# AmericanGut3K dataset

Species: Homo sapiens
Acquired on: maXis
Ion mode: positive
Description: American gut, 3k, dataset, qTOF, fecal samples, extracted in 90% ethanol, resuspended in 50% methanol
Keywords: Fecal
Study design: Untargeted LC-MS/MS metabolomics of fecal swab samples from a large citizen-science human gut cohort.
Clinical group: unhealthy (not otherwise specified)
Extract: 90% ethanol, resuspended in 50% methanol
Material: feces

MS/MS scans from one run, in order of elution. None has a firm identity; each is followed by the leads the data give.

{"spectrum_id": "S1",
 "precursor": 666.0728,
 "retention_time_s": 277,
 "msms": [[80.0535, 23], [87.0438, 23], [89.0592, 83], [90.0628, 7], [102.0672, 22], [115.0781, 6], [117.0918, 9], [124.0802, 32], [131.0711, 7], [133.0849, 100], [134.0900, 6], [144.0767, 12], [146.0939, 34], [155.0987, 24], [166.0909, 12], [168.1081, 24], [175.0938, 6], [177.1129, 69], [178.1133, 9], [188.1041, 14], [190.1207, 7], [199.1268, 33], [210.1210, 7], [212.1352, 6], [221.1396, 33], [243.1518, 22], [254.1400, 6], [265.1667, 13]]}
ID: Small ions: 89.0592 C4H9O2+, 87.0438 C4H7O2+.

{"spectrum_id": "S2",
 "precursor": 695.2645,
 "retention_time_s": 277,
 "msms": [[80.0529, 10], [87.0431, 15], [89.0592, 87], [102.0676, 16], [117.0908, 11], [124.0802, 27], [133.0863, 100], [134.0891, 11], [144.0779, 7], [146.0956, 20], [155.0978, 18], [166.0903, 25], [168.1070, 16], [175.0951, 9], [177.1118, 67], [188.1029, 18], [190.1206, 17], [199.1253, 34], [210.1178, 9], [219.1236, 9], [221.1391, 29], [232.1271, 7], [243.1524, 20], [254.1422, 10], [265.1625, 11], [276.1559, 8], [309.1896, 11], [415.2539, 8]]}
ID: Small ions: 146.0956 C10H12N+, 117.0908 C6H13O2+, 89.0592 C4H9O2+, 87.0431 C4H7O2+.

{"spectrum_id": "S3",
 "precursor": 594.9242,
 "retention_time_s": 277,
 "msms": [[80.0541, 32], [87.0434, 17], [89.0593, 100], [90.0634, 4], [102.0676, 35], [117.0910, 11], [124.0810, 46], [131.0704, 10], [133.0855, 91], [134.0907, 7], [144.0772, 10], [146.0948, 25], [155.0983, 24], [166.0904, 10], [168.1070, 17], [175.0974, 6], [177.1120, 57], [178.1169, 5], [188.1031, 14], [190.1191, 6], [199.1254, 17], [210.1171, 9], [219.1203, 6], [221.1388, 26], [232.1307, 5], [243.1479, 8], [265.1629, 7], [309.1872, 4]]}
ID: Small ions: 131.0704 C6H11O3+, 117.0910 C6H13O2+, 89.0593 C4H9O2+, 87.0434 C4H7O2+.

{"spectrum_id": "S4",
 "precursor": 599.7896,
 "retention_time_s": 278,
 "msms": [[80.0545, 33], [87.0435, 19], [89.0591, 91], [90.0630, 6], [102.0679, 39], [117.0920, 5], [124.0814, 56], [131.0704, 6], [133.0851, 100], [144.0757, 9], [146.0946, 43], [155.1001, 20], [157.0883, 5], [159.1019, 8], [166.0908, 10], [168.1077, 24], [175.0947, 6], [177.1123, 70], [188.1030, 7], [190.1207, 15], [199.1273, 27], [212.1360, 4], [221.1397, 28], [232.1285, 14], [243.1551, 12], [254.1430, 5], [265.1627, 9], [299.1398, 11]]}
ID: Small ions: 159.1019 C8H15O3+, 144.0757 C5H10N3O2+, 131.0704 C6H11O3+, 89.0591 C4H9O2+, 87.0435 C4H7O2+.

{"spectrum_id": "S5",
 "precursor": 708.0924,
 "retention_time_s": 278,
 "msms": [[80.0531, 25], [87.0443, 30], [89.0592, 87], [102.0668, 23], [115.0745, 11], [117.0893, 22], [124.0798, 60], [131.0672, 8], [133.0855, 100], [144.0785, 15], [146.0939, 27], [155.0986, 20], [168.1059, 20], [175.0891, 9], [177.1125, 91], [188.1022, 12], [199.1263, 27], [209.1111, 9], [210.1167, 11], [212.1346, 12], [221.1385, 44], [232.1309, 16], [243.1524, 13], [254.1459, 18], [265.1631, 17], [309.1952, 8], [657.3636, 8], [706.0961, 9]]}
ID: Small ions: 89.0592 C4H9O2+, 87.0443 C4H7O2+.

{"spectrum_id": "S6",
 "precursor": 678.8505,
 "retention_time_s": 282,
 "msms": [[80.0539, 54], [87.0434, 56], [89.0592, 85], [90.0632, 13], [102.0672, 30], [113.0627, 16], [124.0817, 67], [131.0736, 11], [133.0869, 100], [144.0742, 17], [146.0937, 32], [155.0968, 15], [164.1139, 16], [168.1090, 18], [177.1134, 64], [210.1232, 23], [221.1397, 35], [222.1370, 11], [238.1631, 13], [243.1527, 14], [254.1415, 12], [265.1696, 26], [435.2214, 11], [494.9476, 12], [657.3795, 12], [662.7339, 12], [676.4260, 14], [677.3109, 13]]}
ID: Small ions: 89.0592 C4H9O2+, 87.0434 C4H7O2+.

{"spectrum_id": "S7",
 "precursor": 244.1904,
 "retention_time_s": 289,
 "msms": [[91.9003, 4], [118.0869, 100, "C5H12NO2+ loss of C8H14O"], [119.0848, 10, "C9H11+ loss of C4H15NO3"], [121.0989, 7], [128.1151, 4], [132.0925, 3], [134.1029, 7], [134.9812, 7], [165.1565, 6], [189.1079, 4], [196.1097, 4], [198.1853, 9, "C12H24NO+ loss of CH2O2"], [199.1884, 9], [213.0736, 6], [244.1894, 24, "C13H26NO3+ (precursor)"]]}
ID: C13H26NO3+; most likely C13H25NO3 as [M+H]+. No structure assigned. A better scan would help confirm this. (p = 0.90).
Possible structures for C13H25NO3 [M+H]+ (probability): 0.09 ethyl (2S)-4-methyl-2-(pentanoylamino)pentanoate, CCCCC(=O)NC(CC(C)C)C(=O)OCC; 0.05 ethyl 4-methyl-2-(3-methylbutanoylamino)pentanoate, CCOC(=O)C(CC(C)C)NC(=O)CC(C)C; 0.86 none of these

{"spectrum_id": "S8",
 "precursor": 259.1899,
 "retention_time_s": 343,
 "msms": [[83.0498, 5, "C5H7O+ loss of C9H20O3"], [101.0596, 14, "C5H9O2+ loss of C9H18O2"], [103.1274, 4], [111.0432, 36, "C6H7O2+ loss of C8H20O2"], [113.1368, 3], [129.0535, 100, "C6H9O3+ loss of C8H18O"], [130.0419, 9], [147.0642, 20, "C6H11O4+ loss of C8H16"], [148.0639, 6], [168.1511, 4], [188.0950, 3], [189.1626, 4], [217.0875, 5], [229.1400, 4]]}
ID: Tentatively dibutyladipate, CCCCOC(=O)CCCCC(=O)OCCCC (C14H26O4, [M+H]+). A better scan would help confirm this. (p = 0.56).
Possible structures for C14H26O4 [M+H]+ (probability): 0.56 dibutyladipate, CCCCOC(=O)CCCCC(=O)OCCCC; 0.05 Diisobutyl adipate, CC(C)COC(=O)CCCCC(=O)OCC(C)C; 0.39 none of these

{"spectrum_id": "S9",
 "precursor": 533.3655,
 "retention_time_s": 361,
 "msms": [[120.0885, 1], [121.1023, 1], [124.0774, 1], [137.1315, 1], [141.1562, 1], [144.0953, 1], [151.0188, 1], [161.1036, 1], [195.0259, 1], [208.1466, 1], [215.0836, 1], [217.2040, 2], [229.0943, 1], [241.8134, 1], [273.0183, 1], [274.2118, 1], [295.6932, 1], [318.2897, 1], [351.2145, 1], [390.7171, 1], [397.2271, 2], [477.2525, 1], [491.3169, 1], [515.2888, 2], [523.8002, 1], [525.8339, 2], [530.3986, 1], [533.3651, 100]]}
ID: The ion is C26H54NaO9+. Another ion of the same compound would help confirm this.

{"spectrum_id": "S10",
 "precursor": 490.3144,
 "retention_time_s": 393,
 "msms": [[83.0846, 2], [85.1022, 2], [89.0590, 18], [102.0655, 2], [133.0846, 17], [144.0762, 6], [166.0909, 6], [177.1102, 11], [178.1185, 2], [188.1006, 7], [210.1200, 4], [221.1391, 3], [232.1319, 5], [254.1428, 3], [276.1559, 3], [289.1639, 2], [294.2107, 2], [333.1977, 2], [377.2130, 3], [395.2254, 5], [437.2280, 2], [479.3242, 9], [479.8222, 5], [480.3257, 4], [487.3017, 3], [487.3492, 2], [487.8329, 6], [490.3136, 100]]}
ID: Small ions: 144.0762 C5H10N3O2+, 102.0655 C3H8N3O+, 89.0590 C4H9O2+, 83.0846 C6H11+.

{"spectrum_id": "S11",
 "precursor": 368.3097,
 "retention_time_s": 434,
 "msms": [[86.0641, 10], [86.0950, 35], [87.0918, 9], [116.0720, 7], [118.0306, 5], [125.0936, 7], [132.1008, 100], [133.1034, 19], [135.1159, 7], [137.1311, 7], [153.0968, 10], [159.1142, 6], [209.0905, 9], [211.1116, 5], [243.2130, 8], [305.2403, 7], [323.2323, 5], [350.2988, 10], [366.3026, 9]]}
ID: Small ions: 135.1159 C10H15+, 87.0918 C4H11N2+.
